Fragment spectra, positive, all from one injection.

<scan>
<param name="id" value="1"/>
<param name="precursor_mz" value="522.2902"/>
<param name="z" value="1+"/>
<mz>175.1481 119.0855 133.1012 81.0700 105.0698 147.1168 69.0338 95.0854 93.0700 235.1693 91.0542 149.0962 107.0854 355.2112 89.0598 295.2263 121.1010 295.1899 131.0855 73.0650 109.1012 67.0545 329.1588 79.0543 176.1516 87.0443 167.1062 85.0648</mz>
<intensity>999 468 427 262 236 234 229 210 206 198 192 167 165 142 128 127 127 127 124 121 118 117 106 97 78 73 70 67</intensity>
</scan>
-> Likely formula C24H40O11 ([M+NH4]+, ion C24H44NO11+). Confidence 0.74. tR 5.6 min.

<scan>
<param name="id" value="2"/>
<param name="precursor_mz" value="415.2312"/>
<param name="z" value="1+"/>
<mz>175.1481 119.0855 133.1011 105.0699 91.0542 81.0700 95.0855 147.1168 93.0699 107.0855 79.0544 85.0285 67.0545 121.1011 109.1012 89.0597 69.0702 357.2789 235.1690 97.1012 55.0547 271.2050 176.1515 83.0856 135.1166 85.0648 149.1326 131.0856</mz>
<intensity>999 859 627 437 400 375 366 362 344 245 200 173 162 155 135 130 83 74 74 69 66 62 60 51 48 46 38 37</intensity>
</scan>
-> Assigned ions: 175.1481 C13H19+, 119.0855 C9H11+, 105.0699 C8H9+, 95.0855 C7H11+, 91.0542 C7H7+, 81.0700 C6H9+. Likely formula C21H34O8 ([M+H]+, ion C21H35O8+). Confidence 0.86. tR 5.6 min.
Ranked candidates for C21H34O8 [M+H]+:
- CC(=O)OC(C)C=CC1=C(C)CC(OC2OC(CO)C(O)C(O)C2O)CC1(C)C (in silico) (11%)
- none of these (89%)

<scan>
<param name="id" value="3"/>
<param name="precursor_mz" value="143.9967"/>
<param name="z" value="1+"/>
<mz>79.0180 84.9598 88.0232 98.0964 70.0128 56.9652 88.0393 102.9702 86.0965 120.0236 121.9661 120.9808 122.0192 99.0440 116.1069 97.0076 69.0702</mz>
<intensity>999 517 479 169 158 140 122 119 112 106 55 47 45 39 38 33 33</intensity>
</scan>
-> By mass alone: 79.0180 C5H3O+. tR 5.6 min.

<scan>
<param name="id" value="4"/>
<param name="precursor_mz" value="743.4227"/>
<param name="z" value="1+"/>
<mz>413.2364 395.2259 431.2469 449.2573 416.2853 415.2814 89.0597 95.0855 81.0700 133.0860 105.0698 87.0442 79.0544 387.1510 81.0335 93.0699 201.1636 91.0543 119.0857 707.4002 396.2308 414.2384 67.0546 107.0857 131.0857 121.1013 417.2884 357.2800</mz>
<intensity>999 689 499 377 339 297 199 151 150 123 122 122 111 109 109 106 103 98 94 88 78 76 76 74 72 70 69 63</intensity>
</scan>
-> By mass alone: 105.0698 C8H9+, 95.0855 C7H11+, 93.0699 C7H9+, 89.0597 C4H9O2+, 87.0442 C4H7O2+, 81.0700 C6H9+, 81.0335 C5H5O+, 79.0544 C6H7+. Often a marker: 89.0597 (polyethylene glycol unit); isomers are possible. Candidate ion formulas, none certain: C37H64N2O11P+, score 0.19. tR 5.6 min.

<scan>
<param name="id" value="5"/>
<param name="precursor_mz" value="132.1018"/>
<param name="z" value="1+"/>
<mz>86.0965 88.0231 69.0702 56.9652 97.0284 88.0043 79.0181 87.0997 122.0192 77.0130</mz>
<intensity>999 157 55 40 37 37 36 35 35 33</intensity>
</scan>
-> Mass differences fit CH2O2 to 86.0965. [M+H]+ of C6H13NO2; a weak lead is Leucine, CC(C)CC(N)C(=O)O or something close to it. Confidence 0.50. tR 5.6 min.
Ranked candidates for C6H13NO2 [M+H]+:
- Leucine, CC(C)CC(N)C(=O)O (50%)
- Isoleucine, CCC(C)C(N)C(=O)O (8%)
- Norleucine, CCCCC(N)C(=O)O (3%)
- none of these (39%)

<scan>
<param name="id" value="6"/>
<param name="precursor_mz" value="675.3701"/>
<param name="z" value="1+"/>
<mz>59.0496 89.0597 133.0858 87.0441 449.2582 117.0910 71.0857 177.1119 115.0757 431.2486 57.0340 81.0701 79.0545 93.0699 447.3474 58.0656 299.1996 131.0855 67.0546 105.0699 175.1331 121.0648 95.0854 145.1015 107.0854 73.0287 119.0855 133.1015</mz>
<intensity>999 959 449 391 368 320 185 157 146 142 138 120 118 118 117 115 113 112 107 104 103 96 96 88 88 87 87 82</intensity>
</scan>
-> Best ion formula, uncertain: C33H51N6O9+. This spectrum alone may not be enough to confirm it. Confidence 0.63. tR 5.6 min.

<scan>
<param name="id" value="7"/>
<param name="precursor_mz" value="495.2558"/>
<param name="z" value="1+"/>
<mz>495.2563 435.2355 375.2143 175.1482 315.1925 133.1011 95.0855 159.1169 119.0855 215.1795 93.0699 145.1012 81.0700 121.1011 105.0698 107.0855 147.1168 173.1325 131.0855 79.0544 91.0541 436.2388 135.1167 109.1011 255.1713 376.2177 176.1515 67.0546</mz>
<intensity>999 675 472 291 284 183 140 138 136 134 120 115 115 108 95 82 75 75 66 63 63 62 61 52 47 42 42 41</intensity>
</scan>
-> Mass differences fit C2H4O2 to 435.2355, C6H12O6 to 315.1925. Likely formula C24H40O9 ([M+Na]+, ion C24H40NaO9+). Confidence 0.79. tR 5.6 min.

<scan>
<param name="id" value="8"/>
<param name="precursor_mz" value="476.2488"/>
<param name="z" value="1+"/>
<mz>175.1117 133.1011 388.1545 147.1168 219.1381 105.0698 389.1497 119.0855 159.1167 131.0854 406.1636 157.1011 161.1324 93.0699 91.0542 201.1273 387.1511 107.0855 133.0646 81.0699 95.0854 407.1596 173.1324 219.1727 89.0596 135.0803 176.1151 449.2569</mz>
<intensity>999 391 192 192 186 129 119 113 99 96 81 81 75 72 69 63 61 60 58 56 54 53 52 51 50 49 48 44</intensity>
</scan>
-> Best ion formula, uncertain: C22H38NO10+. This ion alone may not settle the call. Confidence 0.72. tR 5.7 min.

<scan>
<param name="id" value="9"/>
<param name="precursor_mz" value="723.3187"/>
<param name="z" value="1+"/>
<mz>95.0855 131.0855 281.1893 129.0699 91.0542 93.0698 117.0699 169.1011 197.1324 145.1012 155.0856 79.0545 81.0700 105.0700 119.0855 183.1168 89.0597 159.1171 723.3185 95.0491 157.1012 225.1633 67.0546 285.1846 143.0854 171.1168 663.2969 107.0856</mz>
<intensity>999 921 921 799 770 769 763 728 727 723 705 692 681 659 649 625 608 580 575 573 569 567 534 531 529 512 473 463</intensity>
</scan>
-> Mass differences fit C2H4O2 to 663.2969. Likely formula C34H52O15 ([M+Na]+, ion C34H52NaO15+). This ion alone may not settle the call. Confidence 0.89. tR 5.7 min.

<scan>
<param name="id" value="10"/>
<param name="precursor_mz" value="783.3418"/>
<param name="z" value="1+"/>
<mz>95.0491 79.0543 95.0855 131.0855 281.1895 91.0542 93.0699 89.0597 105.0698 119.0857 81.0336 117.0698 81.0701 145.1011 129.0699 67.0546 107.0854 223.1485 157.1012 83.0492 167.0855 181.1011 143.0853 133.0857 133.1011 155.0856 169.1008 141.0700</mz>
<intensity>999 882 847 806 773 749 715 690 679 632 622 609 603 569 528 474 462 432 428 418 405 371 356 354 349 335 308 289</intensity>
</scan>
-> By mass alone: 131.0855 C10H11+, 105.0698 C8H9+, 95.0855 C7H11+, 95.0491 C6H7O+, 93.0699 C7H9+, 91.0542 C7H7+, 89.0597 C4H9O2+, 79.0543 C6H7+. Often a marker: 91.0542 (benzyl or tropylium), 89.0597 (polyethylene glycol unit); isomers are possible. tR 5.7 min.

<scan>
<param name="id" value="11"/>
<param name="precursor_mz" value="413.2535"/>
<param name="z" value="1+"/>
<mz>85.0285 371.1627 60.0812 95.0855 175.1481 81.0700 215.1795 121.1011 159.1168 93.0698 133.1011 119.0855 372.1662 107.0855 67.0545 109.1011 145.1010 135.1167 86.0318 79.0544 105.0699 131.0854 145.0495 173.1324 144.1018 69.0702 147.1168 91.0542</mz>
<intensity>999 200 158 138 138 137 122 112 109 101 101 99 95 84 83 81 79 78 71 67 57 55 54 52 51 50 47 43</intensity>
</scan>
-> Likely formula C22H36O7 ([M+H]+, ion C22H37O7+). A better scan would help confirm this. Confidence 0.79. tR 5.7 min.

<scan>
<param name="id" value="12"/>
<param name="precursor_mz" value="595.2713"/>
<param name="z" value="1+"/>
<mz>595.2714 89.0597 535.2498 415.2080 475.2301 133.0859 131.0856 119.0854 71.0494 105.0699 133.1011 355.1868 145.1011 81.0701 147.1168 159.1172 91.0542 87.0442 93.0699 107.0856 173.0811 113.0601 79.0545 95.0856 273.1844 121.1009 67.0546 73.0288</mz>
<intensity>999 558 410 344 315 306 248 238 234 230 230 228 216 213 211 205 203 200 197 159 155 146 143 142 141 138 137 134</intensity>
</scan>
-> Mass differences fit C2H4O2 to 535.2498, C6H12O6 to 415.2080. Best ion formula, uncertain: C28H44NaO12+. This ion alone may not settle the call. Confidence 0.66. tR 5.7 min.

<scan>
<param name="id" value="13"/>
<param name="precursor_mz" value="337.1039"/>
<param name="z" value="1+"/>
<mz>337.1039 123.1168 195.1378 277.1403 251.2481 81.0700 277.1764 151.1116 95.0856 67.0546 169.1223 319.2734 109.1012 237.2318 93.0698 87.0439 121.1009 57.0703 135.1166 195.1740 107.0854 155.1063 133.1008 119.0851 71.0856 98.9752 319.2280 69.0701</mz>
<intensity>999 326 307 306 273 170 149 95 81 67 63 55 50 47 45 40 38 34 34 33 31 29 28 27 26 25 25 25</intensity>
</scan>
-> The ion is C18H18NaO5+. This ion alone may not settle the call. tR 5.7 min.

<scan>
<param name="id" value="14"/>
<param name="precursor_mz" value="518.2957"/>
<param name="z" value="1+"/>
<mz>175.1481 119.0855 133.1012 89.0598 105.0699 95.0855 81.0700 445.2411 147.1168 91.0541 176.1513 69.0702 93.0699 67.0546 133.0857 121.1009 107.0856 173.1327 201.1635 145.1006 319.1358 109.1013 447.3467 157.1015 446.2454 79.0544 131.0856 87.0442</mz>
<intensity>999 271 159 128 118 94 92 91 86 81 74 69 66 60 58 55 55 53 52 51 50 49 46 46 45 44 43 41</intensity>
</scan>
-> Candidate ion formulas, none certain: C25H44NO10+, score 0.81. The first would be C25H40O10 as [M+NH4]+. If C25H44NO10+: fragments: 175.1481 C13H19+, 119.0855 C9H11+, 89.0598 C4H9O2+. tR 5.7 min.

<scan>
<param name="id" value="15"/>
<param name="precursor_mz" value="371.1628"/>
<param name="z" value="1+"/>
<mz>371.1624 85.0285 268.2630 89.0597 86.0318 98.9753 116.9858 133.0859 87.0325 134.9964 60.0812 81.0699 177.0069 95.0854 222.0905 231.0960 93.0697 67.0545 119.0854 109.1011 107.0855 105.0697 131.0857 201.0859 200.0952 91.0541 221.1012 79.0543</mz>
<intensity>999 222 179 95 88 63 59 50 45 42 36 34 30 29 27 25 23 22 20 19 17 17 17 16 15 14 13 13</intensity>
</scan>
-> Best ion formula, uncertain: C18H28O6P+. May be an in-source fragment. tR 5.7 min.

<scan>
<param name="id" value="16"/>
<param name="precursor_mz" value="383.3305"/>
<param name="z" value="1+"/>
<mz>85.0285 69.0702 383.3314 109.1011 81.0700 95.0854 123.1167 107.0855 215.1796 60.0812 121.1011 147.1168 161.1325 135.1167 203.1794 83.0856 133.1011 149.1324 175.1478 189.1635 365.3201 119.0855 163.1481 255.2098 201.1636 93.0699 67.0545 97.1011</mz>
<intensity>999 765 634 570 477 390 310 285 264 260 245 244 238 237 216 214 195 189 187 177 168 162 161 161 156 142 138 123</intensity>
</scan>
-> Mass differences fit H2O to 365.3201. Fragment formulas: 109.1011 C8H13+, 69.0702 C5H9+. The ion is C27H43O+. Confidence 1.00. tR 5.7 min.

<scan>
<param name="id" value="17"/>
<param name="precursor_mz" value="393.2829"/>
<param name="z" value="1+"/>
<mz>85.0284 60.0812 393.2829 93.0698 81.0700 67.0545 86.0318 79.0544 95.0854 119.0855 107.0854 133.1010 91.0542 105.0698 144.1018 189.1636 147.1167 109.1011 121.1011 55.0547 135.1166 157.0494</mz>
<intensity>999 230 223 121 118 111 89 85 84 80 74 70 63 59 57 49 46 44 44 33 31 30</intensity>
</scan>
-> Likely formula C20H40O7 ([M+H]+, ion C20H41O7+). A better scan would help confirm this. Confidence 0.73. tR 5.8 min.
Ranked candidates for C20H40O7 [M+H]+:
- CCCCCCCCCC(=O)OCCOCCOCCOCCOCCO (47%)
- none of these (53%)

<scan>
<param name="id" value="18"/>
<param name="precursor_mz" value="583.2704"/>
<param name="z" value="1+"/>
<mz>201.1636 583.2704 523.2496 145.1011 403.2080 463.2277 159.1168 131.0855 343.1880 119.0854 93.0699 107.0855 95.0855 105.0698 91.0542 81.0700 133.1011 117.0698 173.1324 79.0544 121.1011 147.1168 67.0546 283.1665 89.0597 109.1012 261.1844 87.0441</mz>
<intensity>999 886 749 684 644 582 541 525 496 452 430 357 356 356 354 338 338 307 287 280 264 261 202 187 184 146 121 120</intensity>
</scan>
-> Mass differences fit C2H4O2 to 523.2496, C6H12O6 to 403.2080. Likely formula C27H44O12 ([M+Na]+, ion C27H44NaO12+). This ion alone may not settle the call. Confidence 0.79. tR 5.8 min.

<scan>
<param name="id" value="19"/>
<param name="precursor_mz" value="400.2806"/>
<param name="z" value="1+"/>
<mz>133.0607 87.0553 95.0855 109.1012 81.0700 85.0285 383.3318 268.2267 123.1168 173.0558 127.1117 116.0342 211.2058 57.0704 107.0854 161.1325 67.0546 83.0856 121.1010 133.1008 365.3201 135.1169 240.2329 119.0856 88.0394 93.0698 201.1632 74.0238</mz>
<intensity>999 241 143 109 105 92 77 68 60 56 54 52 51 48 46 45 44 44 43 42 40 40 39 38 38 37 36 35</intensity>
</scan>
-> Assigned ions: 133.0607 C4H9N2O3+, 95.0855 C7H11+, 87.0553 C3H7N2O+. [M+H]+ of C20H37N3O5; a weak lead is CCCCCCCCCCCCCC(=O)NCC(=O)NC(CC(N)=O)C(=O)O or something close to it. Confidence 0.65. tR 5.8 min.
Ranked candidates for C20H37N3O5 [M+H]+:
- CCCCCCCCCCCCCC(=O)NCC(=O)NC(CC(N)=O)C(=O)O (65%)
- none of these (35%)

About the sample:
Source: Homo sapiens
Instrument: Q Exactive
Study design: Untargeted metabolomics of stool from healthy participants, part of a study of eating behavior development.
Clinical group: healthy
Material: stool
Method: C18 RP-UHPLC, Q Exactive, positive mode
Extract: ethanol-water (9:1)
Study: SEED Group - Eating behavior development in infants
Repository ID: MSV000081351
